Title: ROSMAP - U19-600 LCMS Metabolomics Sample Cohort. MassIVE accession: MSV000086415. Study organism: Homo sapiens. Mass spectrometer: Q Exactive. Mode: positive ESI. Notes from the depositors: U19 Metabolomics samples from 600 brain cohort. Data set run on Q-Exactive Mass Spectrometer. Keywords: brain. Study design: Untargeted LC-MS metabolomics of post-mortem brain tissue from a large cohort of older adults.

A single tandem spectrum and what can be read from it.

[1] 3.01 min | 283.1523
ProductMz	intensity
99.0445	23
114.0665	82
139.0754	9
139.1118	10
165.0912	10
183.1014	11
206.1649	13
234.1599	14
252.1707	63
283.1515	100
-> Tentative composition C18H20NO2+. The selected precursor is its M+1 isotope peak.
